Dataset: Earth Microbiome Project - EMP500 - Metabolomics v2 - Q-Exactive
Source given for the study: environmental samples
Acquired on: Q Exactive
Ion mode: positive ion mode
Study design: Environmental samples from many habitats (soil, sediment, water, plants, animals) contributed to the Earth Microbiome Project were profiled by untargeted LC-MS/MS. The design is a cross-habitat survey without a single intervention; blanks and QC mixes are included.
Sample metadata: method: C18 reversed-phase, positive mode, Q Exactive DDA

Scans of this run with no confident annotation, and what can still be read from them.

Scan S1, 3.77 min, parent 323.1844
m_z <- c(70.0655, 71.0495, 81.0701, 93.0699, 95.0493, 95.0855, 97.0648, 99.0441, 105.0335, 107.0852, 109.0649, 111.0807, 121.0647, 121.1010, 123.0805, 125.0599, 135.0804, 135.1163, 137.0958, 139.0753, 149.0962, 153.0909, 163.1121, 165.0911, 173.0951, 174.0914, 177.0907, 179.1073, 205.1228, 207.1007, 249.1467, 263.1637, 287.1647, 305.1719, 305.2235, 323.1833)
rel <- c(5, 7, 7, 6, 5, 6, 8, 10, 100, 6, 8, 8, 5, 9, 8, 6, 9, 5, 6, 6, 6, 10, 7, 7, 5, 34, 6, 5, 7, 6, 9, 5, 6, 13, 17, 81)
Tentative composition C18H27O5+. This scan alone may not settle the call.
Peak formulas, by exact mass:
- 71.0495 = C4H7O+
- 81.0701 = C6H9+
- 93.0699 = C7H9+
- 95.0493 = C6H7O+
- 95.0855 = C7H11+
- 97.0648 = C6H9O+
- 99.0441 = C5H7O2+
- 105.0335 = C7H5O+
- 107.0852 = C8H11+
- 109.0649 = C7H9O+
- 111.0807 = C7H11O+
- 121.0647 = C8H9O+
- 121.1010 = C9H13+
- 123.0805 = C8H11O+
- 125.0599 = C7H9O2+
- 135.0804 = C9H11O+
- 135.1163 = C10H15+
- 137.0958 = C9H13O+
- 139.0753 = C8H11O2+
- 149.0962 = C10H13O+
- 153.0909 = C9H13O2+
- 163.1121 = C11H15O+
- 165.0911 = C10H13O2+
- 173.0951 = C12H13O+
- 177.0907 = C11H13O2+
- 179.1073 = C11H15O2+
- 205.1228 = C13H17O2+
- 207.1007 = C12H15O3+
- 263.1637 = C16H23O3+ (C2H4O2 lost)
- 287.1647 = C18H23O3+ (2 H2O lost)
- 323.1833 = C18H27O5+ precursor

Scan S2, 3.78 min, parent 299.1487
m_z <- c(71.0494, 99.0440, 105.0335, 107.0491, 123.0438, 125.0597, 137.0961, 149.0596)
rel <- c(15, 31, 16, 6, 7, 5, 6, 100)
Tentatively 2-[2-[2-(2-hydroxyethoxy)ethoxy]ethoxy]ethyl benzoate, O=C(OCCOCCOCCOCCO)c1ccccc1 (C15H22O6, [M+H]+).
Peak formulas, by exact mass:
- 71.0494 = C4H7O+
- 99.0440 = C5H7O2+
- 105.0335 = C7H5O+
- 107.0491 = C7H7O+
- 123.0438 = C7H7O2+
- 125.0597 = C7H9O2+
- 137.0961 = C9H13O+
- 149.0596 = C9H9O2+
Structure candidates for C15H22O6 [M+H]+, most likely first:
- 2-[2-[2-(2-hydroxyethoxy)ethoxy]ethoxy]ethyl benzoate, O=C(OCCOCCOCCOCCO)c1ccccc1, p=63%
- something else, p=37%

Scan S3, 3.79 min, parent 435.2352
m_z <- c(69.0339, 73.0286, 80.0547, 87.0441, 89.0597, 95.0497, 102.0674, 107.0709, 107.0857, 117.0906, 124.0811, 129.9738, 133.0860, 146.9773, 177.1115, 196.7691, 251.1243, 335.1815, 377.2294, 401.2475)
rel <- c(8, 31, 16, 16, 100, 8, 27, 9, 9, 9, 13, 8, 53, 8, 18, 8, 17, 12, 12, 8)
Ion formula C22H36NaO7+; adduct and structure open. This scan alone may not settle the call.
Peak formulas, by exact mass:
- 69.0339 = C4H5O+
- 73.0286 = C3H5O2+
- 87.0441 = C4H7O2+
- 89.0597 = C4H9O2+
- 95.0497 = C6H7O+
- 107.0709 = C4H11O3+
- 107.0857 = C8H11+
- 117.0906 = C6H13O2+
- 133.0860 = C6H13O3+
- 177.1115 = C8H17O4+
- 251.1243 = C12H20NaO4+
- 335.1815 = C17H28NaO5+
- 377.2294 = C20H34NaO5+ (C2H2O2 lost)
